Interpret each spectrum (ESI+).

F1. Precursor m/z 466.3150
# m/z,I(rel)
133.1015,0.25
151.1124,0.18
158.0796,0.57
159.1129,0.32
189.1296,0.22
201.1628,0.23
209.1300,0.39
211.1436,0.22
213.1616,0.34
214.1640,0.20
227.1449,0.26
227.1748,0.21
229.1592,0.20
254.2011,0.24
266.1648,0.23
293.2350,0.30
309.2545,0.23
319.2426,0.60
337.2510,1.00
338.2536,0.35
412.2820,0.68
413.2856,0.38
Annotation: Ion formula C26H44NO6+; adduct and structure open. This scan alone may not settle the call. Retention 4.6 min.

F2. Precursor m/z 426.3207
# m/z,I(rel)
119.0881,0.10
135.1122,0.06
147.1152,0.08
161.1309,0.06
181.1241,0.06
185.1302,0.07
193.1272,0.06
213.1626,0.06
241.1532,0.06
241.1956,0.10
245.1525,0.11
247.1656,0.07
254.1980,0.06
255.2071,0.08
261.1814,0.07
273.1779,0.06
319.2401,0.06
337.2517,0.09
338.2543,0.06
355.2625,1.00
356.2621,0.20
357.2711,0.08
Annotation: Tentatively cholic acid, CC(CCC(=O)O)C1CCC2C3C(O)CC4CC(O)CCC4(C)C3CC(O)C12C or a related isomer (C24H40O5, [M+NH4]+). Retention 5.1 min.
Peak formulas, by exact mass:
213.1626 = C16H21+
337.2517 = C24H33O+ (H11NO4 lost)
355.2625 = C24H35O2+ (H9NO3 lost)
Structure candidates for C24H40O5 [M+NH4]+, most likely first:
cholic acid, CC(CCC(=O)O)C1CCC2C3C(O)CC4CC(O)CCC4(C)C3CC(O)C12C: 0.32
Muricholic acid, CC(CCC(=O)O)C1CCC2C3C(O)C(O)C4CC(O)CCC4(C)C3CCC12C: 0.16
1,3,12-Trihydroxycholan-24-oic acid, CC(CCC(=O)O)C1CCC2C3CCC4CC(O)CC(O)C4(C)C3CC(O)C12C: 0.06
1beta,3alpha,7alpha-Trihydroxy-5beta-cholan-24-oic Acid, CC(CCC(=O)O)C1CCC2C3C(O)CC4CC(O)CC(O)C4(C)C3CCC12C: 0.05
avicholic acid, CC(CCC(=O)O)C1C(O)CC2C3C(O)CC4CC(O)CCC4(C)C3CCC21C: 0.05
something else: 0.36

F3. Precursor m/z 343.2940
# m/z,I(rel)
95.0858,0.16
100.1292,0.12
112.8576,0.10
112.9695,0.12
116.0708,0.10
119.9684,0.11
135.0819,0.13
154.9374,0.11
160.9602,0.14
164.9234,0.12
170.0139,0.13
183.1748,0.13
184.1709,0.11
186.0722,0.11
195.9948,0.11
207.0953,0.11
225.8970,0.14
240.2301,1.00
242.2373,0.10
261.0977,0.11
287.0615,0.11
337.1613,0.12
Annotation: Ion formula probably C19H39N2O3+. Some main peaks are unassigned, so the spectrum may be mixed. Retention 5.1 min.

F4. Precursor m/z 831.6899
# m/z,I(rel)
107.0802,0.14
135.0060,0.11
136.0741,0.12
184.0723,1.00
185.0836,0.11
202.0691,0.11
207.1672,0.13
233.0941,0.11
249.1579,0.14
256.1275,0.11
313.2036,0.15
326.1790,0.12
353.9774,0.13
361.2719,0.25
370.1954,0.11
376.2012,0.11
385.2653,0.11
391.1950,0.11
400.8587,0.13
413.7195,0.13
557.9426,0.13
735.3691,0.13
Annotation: Ion formula probably C47H96N2O7P+. This scan alone may not settle the call. Retention 5.2 min.

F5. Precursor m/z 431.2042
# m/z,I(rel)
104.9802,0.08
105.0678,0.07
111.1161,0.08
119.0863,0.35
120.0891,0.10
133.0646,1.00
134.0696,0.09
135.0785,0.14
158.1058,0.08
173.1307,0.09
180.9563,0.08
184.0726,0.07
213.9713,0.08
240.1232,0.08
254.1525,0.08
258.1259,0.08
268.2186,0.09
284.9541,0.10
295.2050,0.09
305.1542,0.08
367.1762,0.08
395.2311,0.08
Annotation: Ion formula probably C22H32NaO7+. Retention 5.3 min.
Peak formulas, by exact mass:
111.1161 = C8H15+
119.0863 = C9H11+
133.0646 = C9H9O+
135.0785 = C7H12NaO+
295.2050 = C21H27O+
305.1542 = C21H21O2+
367.1762 = C19H27O7+ (C3H5Na lost)

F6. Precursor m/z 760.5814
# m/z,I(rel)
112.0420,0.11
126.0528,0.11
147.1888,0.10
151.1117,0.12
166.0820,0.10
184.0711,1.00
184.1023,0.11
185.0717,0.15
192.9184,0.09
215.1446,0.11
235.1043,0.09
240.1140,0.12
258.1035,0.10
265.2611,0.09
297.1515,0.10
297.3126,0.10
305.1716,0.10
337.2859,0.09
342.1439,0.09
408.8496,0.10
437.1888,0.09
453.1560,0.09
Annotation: Ion formula probably C42H83NO8P+. This scan alone may not settle the call. Retention 5.4 min.

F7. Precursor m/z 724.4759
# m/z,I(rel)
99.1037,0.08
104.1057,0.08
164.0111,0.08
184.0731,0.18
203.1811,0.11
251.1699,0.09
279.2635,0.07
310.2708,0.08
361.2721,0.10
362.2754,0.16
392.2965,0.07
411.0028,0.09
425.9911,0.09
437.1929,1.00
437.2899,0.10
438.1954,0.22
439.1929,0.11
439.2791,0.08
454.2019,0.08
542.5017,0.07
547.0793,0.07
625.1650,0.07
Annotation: No confident formula. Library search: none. Retention 5.5 min.

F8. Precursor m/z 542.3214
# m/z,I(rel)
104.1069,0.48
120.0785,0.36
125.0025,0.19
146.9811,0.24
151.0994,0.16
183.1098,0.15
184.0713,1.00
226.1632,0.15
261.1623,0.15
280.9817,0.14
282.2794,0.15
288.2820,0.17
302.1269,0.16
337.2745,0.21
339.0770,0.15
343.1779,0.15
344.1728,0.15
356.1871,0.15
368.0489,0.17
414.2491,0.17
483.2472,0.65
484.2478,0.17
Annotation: Ion formula probably C26H50NNaO7P+. This ion alone may not settle the call. Retention 5.5 min.
Peak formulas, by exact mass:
104.1069 = C5H14NO+
120.0785 = C6H11NNa+
146.9811 = C2H5NaO4P+
151.0994 = C9H13NO+•
282.2794 = C18H36NO+
337.2745 = C21H37O3+
483.2472 = C23H41NaO7P+ (C3H9N lost)

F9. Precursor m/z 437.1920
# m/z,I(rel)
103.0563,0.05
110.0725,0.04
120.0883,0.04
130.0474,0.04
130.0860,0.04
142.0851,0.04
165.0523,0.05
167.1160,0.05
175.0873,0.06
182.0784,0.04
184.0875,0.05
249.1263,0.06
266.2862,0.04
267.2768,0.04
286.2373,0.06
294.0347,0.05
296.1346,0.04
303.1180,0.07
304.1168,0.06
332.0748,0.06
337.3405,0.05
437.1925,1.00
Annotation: Ion formula probably C24H30NaO6+. This scan alone may not settle the call. Retention 5.6 min.

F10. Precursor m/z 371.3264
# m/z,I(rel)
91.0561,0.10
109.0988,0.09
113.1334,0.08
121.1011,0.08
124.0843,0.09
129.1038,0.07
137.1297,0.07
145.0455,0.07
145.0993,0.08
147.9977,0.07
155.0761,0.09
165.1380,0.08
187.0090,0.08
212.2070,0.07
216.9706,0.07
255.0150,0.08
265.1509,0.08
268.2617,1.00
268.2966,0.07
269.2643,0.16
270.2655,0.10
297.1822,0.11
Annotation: Ion formula probably C21H43N2O3+. Retention 5.7 min.
Peak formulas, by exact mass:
121.1011 = C9H13+
165.1380 = C10H17N2+
268.2617 = C17H34NO+

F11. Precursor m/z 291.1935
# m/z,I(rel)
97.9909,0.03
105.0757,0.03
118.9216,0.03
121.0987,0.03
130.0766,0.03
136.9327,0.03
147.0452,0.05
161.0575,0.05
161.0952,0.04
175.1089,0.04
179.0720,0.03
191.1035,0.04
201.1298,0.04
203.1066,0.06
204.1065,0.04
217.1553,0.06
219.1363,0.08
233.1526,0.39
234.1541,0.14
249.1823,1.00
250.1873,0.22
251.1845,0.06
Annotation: Ion formula C18H27O3+; adduct and structure open. This scan alone may not settle the call. Some main peaks are unassigned, so the spectrum may be mixed. Retention 6.0 min.

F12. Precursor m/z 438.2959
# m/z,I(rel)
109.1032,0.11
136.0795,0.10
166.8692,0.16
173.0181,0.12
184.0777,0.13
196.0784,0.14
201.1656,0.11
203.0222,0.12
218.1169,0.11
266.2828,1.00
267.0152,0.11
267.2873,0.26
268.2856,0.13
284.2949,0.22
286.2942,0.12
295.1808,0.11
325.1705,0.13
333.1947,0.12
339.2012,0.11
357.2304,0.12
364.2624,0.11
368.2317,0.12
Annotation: Ion formula C21H45NO6P+; adduct and structure open. This scan alone may not settle the call. Retention 6.2 min.

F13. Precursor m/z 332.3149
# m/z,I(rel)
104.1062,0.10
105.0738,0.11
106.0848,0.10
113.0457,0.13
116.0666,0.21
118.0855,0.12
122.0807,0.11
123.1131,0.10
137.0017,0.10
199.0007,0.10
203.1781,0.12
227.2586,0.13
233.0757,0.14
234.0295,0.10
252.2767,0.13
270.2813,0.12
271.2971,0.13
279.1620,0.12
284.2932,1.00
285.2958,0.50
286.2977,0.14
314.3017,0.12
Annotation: Ion formula probably C19H42NO3+. This scan alone may not settle the call. Retention 6.3 min.

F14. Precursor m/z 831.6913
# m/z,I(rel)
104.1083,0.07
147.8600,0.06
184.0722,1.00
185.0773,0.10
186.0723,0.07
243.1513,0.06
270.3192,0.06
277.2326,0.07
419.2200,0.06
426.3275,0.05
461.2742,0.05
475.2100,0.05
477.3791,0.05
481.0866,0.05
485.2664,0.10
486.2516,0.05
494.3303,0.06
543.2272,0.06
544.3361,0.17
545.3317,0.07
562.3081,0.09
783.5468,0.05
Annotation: Ion formula probably C47H96N2O7P+. Retention 6.4 min.

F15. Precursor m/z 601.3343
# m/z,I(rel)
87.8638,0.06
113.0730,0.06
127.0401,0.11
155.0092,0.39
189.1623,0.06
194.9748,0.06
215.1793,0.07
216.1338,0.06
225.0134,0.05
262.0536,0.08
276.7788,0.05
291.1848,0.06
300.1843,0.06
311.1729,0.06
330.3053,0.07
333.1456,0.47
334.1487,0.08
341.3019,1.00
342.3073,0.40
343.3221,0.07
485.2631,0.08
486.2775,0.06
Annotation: Ion formula C27H54O12P+; adduct and structure open. This scan alone may not settle the call. Retention 6.4 min.

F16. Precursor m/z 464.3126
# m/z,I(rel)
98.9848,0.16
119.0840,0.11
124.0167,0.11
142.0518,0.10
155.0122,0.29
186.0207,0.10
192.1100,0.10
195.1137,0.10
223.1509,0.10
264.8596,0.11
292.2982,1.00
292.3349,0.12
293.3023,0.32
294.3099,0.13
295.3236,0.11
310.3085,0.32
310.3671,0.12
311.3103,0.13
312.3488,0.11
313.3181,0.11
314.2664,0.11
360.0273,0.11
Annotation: A weak lead: LPE O-18:2, C23H46NO6P, [M+H]+. Retention 6.5 min.

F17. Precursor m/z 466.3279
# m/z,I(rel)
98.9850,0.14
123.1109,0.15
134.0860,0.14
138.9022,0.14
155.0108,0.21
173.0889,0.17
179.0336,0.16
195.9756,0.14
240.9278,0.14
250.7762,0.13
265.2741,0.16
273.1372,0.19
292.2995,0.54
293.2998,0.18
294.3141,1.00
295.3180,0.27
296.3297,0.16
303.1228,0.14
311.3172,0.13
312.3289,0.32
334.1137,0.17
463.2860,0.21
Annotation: Ion formula probably C23H49NO6P+. Retention 6.6 min.

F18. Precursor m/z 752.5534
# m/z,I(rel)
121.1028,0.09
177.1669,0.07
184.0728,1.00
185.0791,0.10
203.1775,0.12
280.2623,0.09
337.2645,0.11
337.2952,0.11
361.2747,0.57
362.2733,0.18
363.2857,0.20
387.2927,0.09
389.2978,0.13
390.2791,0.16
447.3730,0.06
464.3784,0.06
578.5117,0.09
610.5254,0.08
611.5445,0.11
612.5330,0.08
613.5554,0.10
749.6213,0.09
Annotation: Ranked ion formulas (unconfirmed): C41H80NNaO7P+ (89% of fragment height). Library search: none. Retention 6.8 min.

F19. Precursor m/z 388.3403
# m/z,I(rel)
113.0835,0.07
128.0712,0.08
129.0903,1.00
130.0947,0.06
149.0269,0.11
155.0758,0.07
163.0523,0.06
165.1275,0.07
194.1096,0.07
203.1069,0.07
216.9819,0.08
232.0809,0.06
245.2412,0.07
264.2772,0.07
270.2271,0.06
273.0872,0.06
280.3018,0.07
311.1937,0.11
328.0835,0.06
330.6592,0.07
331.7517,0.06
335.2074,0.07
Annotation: Ion formula probably C22H46NO4+. This scan alone may not settle the call. Retention 6.8 min.
Peak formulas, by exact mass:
128.0712 = C6H10NO2+
129.0903 = C7H13O2+
165.1275 = C11H17O+

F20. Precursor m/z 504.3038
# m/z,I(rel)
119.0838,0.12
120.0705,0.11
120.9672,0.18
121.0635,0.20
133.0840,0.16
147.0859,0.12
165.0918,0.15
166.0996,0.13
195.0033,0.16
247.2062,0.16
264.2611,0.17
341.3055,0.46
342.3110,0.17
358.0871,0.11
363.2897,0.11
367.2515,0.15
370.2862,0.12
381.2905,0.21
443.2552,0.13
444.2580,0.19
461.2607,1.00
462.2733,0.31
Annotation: Ion formula probably C23H48NNaO7P+. Retention 6.8 min.
Peak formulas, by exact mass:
165.0918 = C10H13O2+
195.0033 = C3H9NaO6P+
247.2062 = C17H27O+
341.3055 = C21H41O3+
443.2552 = C21H41NaO6P+ (C2H7NO lost)
461.2607 = C21H43NaO7P+ (C2H5N lost)

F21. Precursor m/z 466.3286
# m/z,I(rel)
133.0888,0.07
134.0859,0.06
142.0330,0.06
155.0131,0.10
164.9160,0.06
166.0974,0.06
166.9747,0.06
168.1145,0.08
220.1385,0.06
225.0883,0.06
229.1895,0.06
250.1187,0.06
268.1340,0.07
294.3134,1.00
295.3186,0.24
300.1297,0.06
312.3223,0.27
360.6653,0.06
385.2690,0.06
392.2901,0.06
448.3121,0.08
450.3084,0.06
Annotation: Likely the lipid LPE O-18:1 (C23H48NO6P, [M+H]+). Retention 6.9 min.
Peak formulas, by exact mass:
166.9747 = C3H4O6P+
225.0883 = C8H18O5P+
250.1187 = C10H21NO4P+
294.3134 = C20H40N+
385.2690 = C18H42O6P+ (C5H7N lost)
392.2901 = C20H43NO4P+ (C3H6O2 lost)

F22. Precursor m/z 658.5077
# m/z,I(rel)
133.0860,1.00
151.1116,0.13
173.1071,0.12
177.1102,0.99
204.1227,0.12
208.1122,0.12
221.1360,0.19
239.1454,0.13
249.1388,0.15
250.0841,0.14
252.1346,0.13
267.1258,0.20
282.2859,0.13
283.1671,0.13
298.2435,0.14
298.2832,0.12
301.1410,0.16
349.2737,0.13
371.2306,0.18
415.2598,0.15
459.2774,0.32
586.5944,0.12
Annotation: Ion formula probably C33H72NO11+. Retention 7.1 min.

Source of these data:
Study organism: Pseudomonas aeruginosa group
MS platform: maXis
Material: sputum (uncultured)
Health: cystic fibrosis
Project: WinCF pH Experiments
MassIVE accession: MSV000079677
